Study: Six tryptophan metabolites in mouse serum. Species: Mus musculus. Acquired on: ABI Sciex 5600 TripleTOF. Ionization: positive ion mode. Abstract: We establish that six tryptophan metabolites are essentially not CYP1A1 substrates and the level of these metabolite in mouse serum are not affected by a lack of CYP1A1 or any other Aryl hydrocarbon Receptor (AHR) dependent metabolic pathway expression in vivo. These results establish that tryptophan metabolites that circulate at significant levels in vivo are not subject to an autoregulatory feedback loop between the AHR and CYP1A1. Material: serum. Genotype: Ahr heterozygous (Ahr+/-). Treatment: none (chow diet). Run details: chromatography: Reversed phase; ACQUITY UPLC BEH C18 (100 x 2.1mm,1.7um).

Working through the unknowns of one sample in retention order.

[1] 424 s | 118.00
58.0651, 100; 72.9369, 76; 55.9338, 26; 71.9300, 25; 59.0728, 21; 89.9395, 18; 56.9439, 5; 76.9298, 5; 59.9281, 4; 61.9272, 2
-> Reads as inorganic or metal-containing ion. (p = 0.80)

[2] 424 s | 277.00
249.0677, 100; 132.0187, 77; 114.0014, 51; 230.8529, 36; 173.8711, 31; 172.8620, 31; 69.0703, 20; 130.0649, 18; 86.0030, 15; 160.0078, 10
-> Reads as inorganic or metal-containing ion. A better scan would help confirm this. (p = 0.78)

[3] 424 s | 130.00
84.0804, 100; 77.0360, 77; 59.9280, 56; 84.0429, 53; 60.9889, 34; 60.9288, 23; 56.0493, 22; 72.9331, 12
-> Reads as inorganic or metal-containing ion. A better scan would help confirm this. (p = 0.78)

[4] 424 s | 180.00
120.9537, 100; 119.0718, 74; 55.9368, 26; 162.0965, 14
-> Reads as inorganic or metal-containing ion. A better scan would help confirm this. (p = 0.78)

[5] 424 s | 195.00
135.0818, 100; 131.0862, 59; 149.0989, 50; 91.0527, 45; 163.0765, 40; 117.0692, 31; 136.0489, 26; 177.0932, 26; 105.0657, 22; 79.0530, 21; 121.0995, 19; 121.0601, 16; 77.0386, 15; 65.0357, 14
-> No confident formula. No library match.

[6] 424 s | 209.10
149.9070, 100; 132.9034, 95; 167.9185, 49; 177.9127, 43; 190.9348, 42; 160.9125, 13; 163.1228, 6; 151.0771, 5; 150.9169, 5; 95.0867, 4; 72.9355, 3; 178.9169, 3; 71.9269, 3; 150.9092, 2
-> Reads as inorganic or metal-containing ion. (p = 0.80)

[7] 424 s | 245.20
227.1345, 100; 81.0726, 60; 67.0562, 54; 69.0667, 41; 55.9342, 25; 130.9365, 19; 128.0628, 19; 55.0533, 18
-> Reads as inorganic or metal-containing ion. A better scan would help confirm this. (p = 0.78)

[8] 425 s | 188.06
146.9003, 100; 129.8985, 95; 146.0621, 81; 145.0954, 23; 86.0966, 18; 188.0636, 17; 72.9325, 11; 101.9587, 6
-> Reads as inorganic or metal-containing ion. A better scan would help confirm this. (p = 0.78)
